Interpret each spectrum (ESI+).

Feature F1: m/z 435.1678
98.9838: 145 H4O4P+
117.0095: 128
147.0197: 68 C5H8O3P+
165.0302: 295 C5H10O4P+
183.0407: 729
215.0816: 24
229.0013: 999 C5H11O6P2+
379.1053: 65 C15H25O7P2+ (C4H8 lost)
417.1590: 22
435.1645: 39 precursor
-> Likely formula C19H32O7P2 ([M+H]+, ion C19H33O7P2+). (p = 0.81). Retention 16.7 min.
Ranked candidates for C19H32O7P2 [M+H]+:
- CC(C)(C)c1ccc(OP2OCC(CO)(COP(O)O)CO2)c(C(C)(C)C)c1 (in silico) 18%
- not listed 82%

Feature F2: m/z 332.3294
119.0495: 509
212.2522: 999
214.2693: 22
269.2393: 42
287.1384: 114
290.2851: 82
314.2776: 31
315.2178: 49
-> Composition C23H42N+; not identified further. This scan alone may not settle the call. Much of the strong signal is not assigned to this ion. Retention 13.5 min.

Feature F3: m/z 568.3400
100.1115: 21
104.1065: 385 C5H14NO+
124.9991: 35
146.9810: 158
184.0723: 999 C5H15NO4P+
363.2866: 70 C23H39O3+
385.2714: 30
463.2206: 29
481.2253: 27
509.2596: 73
550.3255: 39
568.3371: 49 precursor
-> Probably LPC 22:6, C30H50NO7P, as [M+H]+. (p = 0.81). Retention 14.6 min.

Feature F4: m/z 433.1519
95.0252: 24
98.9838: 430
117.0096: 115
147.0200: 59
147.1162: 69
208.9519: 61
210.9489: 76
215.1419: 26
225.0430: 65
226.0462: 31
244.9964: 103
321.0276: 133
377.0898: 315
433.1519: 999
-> Mass differences fit C4H8 to 377.0898. Fragments with one fitting formula: 147.1162 C11H15+. Formula: undetermined. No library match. Retention 15.1 min.

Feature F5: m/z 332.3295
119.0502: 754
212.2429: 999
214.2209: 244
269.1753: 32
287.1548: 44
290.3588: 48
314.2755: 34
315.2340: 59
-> Composition C23H42N+; not identified further. This scan alone may not settle the call. Much of the strong signal is not assigned to this ion. Retention 14.6 min.

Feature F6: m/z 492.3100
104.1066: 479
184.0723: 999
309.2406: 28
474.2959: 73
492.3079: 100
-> Fragments with one fitting formula: 104.1066 C5H14NO+. Possible markers: 104.1066 (choline). Tentative formulas, best first: C22H47NNaO9+ (84% of fragment height). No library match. Retention 11.1 min.

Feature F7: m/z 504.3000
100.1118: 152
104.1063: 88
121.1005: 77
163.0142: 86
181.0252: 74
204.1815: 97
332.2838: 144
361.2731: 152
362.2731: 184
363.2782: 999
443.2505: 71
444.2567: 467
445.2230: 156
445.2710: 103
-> Fragments with one fitting formula: 121.1005 C9H13+, 104.1063 C5H14NO+, 100.1118 C6H14N+. Formula: undetermined. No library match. Retention 13.9 min.

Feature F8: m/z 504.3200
104.1067: 110
105.0699: 60 C8H9+
119.0847: 68 C9H11+
129.0540: 68
133.1003: 55 C10H13+
203.1790: 79 C15H23+
204.1813: 74
205.1852: 55
361.2718: 239
362.2751: 204
363.2784: 999
375.1701: 124 C21H28O4P+ (C8H19N lost)
431.2310: 134 C25H36O4P+ (C4H11N lost)
444.2566: 70
-> Ion formula probably C29H47NO4P+. (p = 0.67). Retention 12.8 min.
Ranked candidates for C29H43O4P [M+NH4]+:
- CC(C)(C)c1cc2c(c(C(C)(C)C)c1)OP(=O)(O)Oc1c(cc(C(C)(C)C)cc1C(C)(C)C)C2 28%
- COP1(=O)Oc2c(cc(C(C)(C)C)cc2C(C)(C)C)-c2cc(C(C)(C)C)cc(C(C)(C)C)c2O1 4%
- not listed 68%

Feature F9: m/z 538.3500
104.1066: 411 C5H14NO+
149.0441: 56 C5H9O5+
184.0724: 999 C5H15NO4P+
281.0498: 51
283.0470: 53
299.0605: 65
301.0574: 72
322.9134: 47
397.2929: 47 C23H41O5+ (C3H12NO3P lost)
417.0329: 71
419.8507: 96
478.8629: 172
520.3367: 104 C26H51NO7P+ (H2O lost)
538.3473: 363 precursor
-> Probably LPC 18:1;O, C26H52NO8P, as [M+H]+. (p = 0.89). Retention 16.8 min.

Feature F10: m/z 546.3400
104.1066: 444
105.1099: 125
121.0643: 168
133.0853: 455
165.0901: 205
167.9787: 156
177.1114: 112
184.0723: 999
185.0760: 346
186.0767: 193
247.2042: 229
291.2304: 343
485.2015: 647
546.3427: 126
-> Fragments with one fitting formula: 133.0853 C6H13O3+, 121.0643 C8H9O+, 104.1066 C5H14NO+. Possible markers: 133.0853 (polyethylene glycol unit), 104.1066 (choline). Formula: undetermined. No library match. Retention 13.7 min.

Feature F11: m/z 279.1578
93.0689: 80 C7H9+ (C9H14O4 lost)
95.0850: 227 C7H11+ (C9H12O4 lost)
107.0854: 124 C8H11+ (C8H12O4 lost)
109.1008: 138 C8H13+ (C8H10O4 lost)
121.1003: 163 C9H13+ (C7H10O4 lost)
123.1165: 84 C9H15+ (C7H8O4 lost)
135.1160: 99 C10H15+ (C6H8O4 lost)
137.0972: 84
149.0225: 999 C8H5O3+ (C8H18O lost)
149.1319: 118 C11H17+ (C5H6O4 lost)
161.1328: 146 C12H17+ (C4H6O4 lost)
201.0459: 114
243.2102: 101
261.2196: 236
-> Likely formula C16H22O4 ([M+H]+, ion C16H23O4+). (p = 0.87). Retention 14.2 min.
Ranked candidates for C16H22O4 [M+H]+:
- Dibutyl phthalate, CCCCOC(=O)c1ccccc1C(=O)OCCCC 9%
- Diisobutyl phthalate, CC(C)COC(=O)c1ccccc1C(=O)OCC(C)C 3%
- not listed 88%

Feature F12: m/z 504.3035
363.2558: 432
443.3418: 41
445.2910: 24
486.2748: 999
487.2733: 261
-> Composition C25H47NO7P+; not identified further. This scan alone may not settle the call. Retention 15.6 min.

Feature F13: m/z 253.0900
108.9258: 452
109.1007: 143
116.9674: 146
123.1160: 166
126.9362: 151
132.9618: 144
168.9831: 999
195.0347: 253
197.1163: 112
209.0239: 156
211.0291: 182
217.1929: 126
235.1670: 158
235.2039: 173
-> Fragments with one fitting formula: 123.1160 C9H15+, 109.1007 C8H13+. Formula: undetermined. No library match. Retention 11.5 min.

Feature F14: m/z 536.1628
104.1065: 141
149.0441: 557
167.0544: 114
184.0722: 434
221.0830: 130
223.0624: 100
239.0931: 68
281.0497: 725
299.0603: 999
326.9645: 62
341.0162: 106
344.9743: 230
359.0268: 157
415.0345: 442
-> Fragments with one fitting formula: 149.0441 C5H9O5+, 104.1065 C5H14NO+. Formula: undetermined. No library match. Retention 14.1 min.

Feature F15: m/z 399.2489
98.9838: 153 H4O4P+
101.0958: 152 C6H13O+
124.9991: 78 C2H6O4P+
135.1168: 34
143.0098: 263 C2H8O5P+
144.1013: 81
199.0719: 999 C6H16O5P+
219.2090: 49 C16H27+ (C2H13O7P lost)
237.2196: 88 C16H29O+ (C2H11O6P lost)
243.0986: 39
283.1861: 36
299.1602: 120 C12H28O6P+ (C6H12O lost)
339.2513: 216
340.2543: 82
-> Likely Tri(butoxyethyl)phosphate, CCCCOCCOP(=O)(OCCOCCCC)OCCOCCCC or a close isomer (C18H39O7P, [M+H]+). (p = 0.86). Retention 12.2 min.
Ranked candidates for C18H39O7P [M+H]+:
- Tri(butoxyethyl)phosphate, CCCCOCCOP(=O)(OCCOCCCC)OCCOCCCC 43%
- not listed 57%

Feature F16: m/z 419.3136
104.0519: 112
149.0226: 999 C8H5O3+
184.0724: 112 C9H12O4+•
265.2492: 155
279.8628: 106
318.0123: 97
360.8372: 200
377.7657: 91
403.7933: 99
-> Ion formula probably C26H43O4+. (p = 0.68). Retention 14.4 min.
Ranked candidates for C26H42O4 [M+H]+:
- Octyl decyl phthalate, CCCCCCCCCCOC(=O)c1ccccc1C(=O)OCCCCCCCC 9%
- Diisononyl phthalate, CC(C)CCCCCCOC(=O)c1ccccc1C(=O)OCCCCCCC(C)C 4%
- not listed 87%

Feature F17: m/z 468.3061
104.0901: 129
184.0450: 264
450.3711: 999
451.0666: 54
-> Composition C22H47NO7P+; not identified further. This scan alone may not settle the call. Much of the strong signal is not assigned to this ion. Retention 11.3 min.

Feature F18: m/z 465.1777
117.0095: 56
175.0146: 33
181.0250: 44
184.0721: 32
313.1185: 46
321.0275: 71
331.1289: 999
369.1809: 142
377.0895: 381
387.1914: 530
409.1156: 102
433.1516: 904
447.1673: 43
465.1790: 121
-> Mass differences fit CH4O to 433.1516, C4H8 to 409.1156. Tentative formulas, best first: C20H35O8P2+ (100% of fragment height). If right, neutral C20H34O8P2, [M+H]+. Assuming C20H35O8P2+: assigned ions: 447.1673 C20H33O7P2+, 433.1516 C19H31O7P2+, 409.1156 C16H27O8P2+, 377.0895 C15H23O7P2+, 369.1809 C19H30O5P+, 321.0275 C11H15O7P2+, 313.1185 C15H22O5P+, 181.0250 C5H10O5P+. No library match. Retention 14.7 min.

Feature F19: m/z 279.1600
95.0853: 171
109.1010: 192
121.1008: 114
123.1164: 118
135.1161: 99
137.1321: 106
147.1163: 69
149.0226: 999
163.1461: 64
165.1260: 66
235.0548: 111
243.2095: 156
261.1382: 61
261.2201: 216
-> Fragments with one fitting formula: 147.1163 C11H15+, 137.1321 C10H17+, 135.1161 C10H15+, 123.1164 C9H15+, 121.1008 C9H13+, 109.1010 C8H13+, 95.0853 C7H11+. Tentative formulas, best first: C13H27O4S+ (65% of fragment height). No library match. Retention 10.2 min.

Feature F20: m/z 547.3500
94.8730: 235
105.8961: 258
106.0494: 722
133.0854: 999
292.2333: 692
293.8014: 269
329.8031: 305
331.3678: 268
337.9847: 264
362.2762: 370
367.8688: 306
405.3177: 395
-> Fragments with one fitting formula: 133.0854 C6H13O3+, 106.0494 C3H8NO3+. Possible markers: 133.0854 (polyethylene glycol unit). Formula: undetermined. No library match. Retention 9.9 min.

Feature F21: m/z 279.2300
95.0852: 287 C7H11+ (C11H20O2 lost)
109.1008: 186 C8H13+ (C10H18O2 lost)
123.1162: 193 C9H15+ (C9H16O2 lost)
137.1318: 159 C10H17+ (C8H14O2 lost)
149.0225: 60
151.1474: 71 C11H19+ (C7H12O2 lost)
173.1316: 82
181.1214: 48 C11H17O2+ (C7H14 lost)
191.1420: 48 C13H19O+ (C5H12O lost)
195.1368: 78 C12H19O2+ (C6H12 lost)
209.1524: 83 C13H21O2+ (C5H10 lost)
223.1679: 56 C14H23O2+ (C4H8 lost)
261.2198: 87 C18H29O+ (H2O lost)
279.2304: 999 precursor
-> Probably FA 18:3, C18H30O2, as [M+H]+. (p = 0.79). Retention 9.1 min.

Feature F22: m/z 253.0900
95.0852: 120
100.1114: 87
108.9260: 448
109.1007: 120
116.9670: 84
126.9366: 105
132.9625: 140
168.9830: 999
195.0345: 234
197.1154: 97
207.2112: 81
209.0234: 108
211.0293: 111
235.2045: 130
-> Fragments with one fitting formula: 109.1007 C8H13+, 95.0852 C7H11+. Formula: undetermined. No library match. Retention 15.0 min.

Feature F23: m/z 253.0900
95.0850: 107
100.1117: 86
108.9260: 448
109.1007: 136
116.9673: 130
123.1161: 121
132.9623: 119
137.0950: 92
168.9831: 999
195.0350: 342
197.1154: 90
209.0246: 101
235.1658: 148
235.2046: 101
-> Fragments with one fitting formula: 123.1161 C9H15+, 109.1007 C8H13+, 95.0850 C7H11+. Formula: undetermined. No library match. Retention 14.0 min.

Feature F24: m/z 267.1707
95.0854: 31
98.9837: 999 H4O4P+ (C12H24 lost)
109.0644: 29
109.1002: 22
121.1006: 26
123.0794: 35
123.1161: 24
155.0452: 29
169.0852: 45
249.1822: 41
-> Likely Tributyl phosphate, CCCCOP(=O)(OCCCC)OCCCC or a close isomer (C12H27O4P, [M+H]+). (p = 0.75). Retention 10.8 min.
Ranked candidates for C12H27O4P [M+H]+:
- Tributyl phosphate, CCCCOP(=O)(OCCCC)OCCCC 45%
- not listed 55%

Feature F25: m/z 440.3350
93.0696: 50 C7H9+
95.0851: 211 C7H11+
103.0385: 82 C4H7O3+
107.0851: 61 C8H11+
109.1006: 140 C8H13+
121.1005: 109 C9H13+
123.1162: 68 C9H15+
135.1161: 97 C10H15+
137.1319: 48 C10H17+
144.1010: 248 C7H14NO2+
145.0486: 273 C6H9O4+
149.1316: 51 C11H17+
219.2096: 64 C16H27+
440.3346: 999 precursor
-> Likely formula C25H45NO5 ([M+H]+, ion C25H46NO5+). (p = 0.87). Retention 10.0 min.
Ranked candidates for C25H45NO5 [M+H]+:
- CCCCCC=CCC=CCCCCCC(O)CC(=O)OC(CCC(=O)[O-])[N+](C)(C)C (in silico) 17%
- not listed 83%

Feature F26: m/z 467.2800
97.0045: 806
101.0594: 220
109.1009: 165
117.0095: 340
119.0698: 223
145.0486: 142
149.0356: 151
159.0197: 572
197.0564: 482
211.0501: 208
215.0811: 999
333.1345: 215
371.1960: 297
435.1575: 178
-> Fragments with one fitting formula: 119.0698 C5H11O3+, 109.1009 C8H13+, 101.0594 C5H9O2+. Formula: undetermined. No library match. Retention 12.4 min.

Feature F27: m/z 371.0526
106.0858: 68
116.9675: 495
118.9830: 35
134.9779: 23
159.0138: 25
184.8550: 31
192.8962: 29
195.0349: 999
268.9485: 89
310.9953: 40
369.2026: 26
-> Likely metal adduct ion. (p = 0.78). Retention 16.7 min.

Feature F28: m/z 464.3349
91.0540: 93 C7H7+
93.0696: 136 C7H9+
95.0852: 170 C7H11+
105.0695: 165 C8H9+
107.0852: 104 C8H11+
119.0850: 169 C9H11+
121.1008: 107 C9H13+
131.0850: 130 C10H11+
133.1006: 105 C10H13+
144.1013: 236 C7H14NO2+
145.0488: 130 C6H9O4+
145.1006: 88 C11H13+
408.1679: 137
464.3347: 999 precursor
-> Tentatively the lipid CAR 20:4;O (C27H45NO5, [M+H]+). (p = 0.58). Retention 10.4 min.

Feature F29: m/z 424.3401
95.0853: 45 C7H11+
97.1009: 23 C7H13+
109.1008: 48 C8H13+
121.1005: 13
123.1161: 33 C9H15+
135.1161: 10
137.1318: 14 C10H17+
144.1013: 36 C7H14NO2+
147.1159: 13
163.1470: 10
245.2250: 30 C18H29+ (C7H17NO4 lost)
263.2358: 111 C18H31O+ (C7H15NO3 lost)
365.2670: 351 C22H37O4+ (C3H9N lost)
424.3399: 999 precursor
-> Ion formula probably C25H46NO4+. (p = 0.69). Retention 16.9 min.

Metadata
Organism: Mus musculus
Mass spectrometer: LTQ Orbitrap Velos
Study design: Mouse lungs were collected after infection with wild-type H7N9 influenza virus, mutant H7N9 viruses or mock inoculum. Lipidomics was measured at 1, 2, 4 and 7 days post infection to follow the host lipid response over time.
Sample: material: lung; time: 4 days; method: lipidomics LC-MS/MS positive mode, LTQ Orbitrap Velos
Project: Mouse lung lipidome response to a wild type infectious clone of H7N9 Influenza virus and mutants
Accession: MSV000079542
